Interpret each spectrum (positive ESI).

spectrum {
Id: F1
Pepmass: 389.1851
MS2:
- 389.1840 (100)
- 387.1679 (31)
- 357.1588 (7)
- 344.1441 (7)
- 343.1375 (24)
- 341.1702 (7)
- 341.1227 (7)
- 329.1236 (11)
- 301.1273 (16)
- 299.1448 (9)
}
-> Neutral losses: CH4O to 357.1588. Formula: undetermined. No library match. RT = 0.8 min

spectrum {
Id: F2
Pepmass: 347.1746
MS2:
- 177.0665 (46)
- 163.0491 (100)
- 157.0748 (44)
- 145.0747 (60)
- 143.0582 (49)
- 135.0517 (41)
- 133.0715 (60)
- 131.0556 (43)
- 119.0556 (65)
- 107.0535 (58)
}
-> Formula: undetermined. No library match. RT = 0.8 min

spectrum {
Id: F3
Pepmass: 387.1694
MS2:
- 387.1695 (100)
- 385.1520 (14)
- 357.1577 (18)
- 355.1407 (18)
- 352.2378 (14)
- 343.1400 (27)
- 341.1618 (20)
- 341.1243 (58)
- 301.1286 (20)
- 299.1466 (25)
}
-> Neutral losses: CH2O to 357.1577. Formula: undetermined. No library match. RT = 0.9 min

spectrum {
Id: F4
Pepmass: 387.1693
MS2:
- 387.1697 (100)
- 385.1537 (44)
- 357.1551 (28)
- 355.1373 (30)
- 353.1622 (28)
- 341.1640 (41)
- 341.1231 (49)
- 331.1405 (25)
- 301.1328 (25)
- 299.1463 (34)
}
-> Tentative composition C24H23N2O3+. This scan alone may not settle the call. RT = 0.9 min

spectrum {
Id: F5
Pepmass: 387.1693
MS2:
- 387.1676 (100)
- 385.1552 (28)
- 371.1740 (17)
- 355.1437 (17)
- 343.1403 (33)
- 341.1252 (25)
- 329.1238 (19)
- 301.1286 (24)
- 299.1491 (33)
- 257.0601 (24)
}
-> Formula: undetermined. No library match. RT = 0.9 min

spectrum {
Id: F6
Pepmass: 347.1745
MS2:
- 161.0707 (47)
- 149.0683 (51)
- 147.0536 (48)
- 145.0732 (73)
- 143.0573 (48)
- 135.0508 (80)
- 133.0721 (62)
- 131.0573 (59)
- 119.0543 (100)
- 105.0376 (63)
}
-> Formula: undetermined. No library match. RT = 0.9 min

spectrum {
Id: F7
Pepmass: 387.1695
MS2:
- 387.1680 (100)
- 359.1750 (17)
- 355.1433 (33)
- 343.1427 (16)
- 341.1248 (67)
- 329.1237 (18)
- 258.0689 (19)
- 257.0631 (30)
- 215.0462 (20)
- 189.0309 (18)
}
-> Tentative composition C24H23N2O3+. This scan alone may not settle the call. RT = 1.0 min

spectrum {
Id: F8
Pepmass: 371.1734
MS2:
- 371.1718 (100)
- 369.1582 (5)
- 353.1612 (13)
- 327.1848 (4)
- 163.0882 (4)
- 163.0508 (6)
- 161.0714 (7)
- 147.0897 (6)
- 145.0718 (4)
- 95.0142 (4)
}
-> Neutral losses: H2O to 353.1612. Formula: undetermined. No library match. RT = 1.0 min

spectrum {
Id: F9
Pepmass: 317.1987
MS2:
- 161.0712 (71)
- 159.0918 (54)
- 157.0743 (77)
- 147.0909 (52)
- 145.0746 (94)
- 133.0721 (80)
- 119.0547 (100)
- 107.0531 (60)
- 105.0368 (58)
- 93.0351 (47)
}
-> Formula: undetermined. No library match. RT = 1.0 min

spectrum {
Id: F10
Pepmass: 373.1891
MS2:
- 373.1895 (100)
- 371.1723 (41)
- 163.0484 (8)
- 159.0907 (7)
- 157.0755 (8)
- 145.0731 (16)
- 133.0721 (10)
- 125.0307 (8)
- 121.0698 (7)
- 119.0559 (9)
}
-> Low-mass fragments fit 157.0755 C10H9N2+. Formula: undetermined. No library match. RT = 1.0 min

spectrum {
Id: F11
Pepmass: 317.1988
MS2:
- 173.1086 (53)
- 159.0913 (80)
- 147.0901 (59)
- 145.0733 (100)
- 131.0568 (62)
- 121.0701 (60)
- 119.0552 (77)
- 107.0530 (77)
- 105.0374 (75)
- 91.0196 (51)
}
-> Formula: undetermined. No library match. RT = 1.0 min

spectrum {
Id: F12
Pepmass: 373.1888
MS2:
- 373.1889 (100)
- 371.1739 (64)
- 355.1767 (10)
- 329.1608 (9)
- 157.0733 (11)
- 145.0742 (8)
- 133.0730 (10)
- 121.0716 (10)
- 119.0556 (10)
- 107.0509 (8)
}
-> Neutral losses: H2O to 355.1767. Formula: undetermined. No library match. RT = 1.1 min

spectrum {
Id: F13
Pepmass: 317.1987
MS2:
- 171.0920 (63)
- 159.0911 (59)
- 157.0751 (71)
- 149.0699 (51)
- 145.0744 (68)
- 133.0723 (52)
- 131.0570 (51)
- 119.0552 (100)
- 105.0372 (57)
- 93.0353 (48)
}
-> Formula: undetermined. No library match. RT = 1.1 min

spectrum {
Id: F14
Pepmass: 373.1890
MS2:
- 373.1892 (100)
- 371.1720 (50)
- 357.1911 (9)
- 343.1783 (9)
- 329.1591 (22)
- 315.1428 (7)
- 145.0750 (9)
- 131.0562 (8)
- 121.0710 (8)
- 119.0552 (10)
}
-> Neutral losses: CH2O to 343.1783. Formula: undetermined. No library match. RT = 1.1 min

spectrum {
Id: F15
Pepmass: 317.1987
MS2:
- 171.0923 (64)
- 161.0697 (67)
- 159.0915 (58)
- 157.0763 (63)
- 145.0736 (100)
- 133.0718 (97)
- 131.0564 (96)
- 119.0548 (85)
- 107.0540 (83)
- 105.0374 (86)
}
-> Low-mass fragments fit 157.0763 C10H9N2+. Formula: undetermined. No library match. RT = 1.1 min

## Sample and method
Source: Sarcophyton glaucum
Mass spectrometer: maXis
Sample: genotype: clade D; extract: dichloromethane-methanol (1:1); method: C18 reverse phase, ESI positive, maXis; latitude and longitude as deposited: 7.08 N, 134.26 E; material: soft coral tissue, dried
Project: Sarcophyton coral samples from Palau
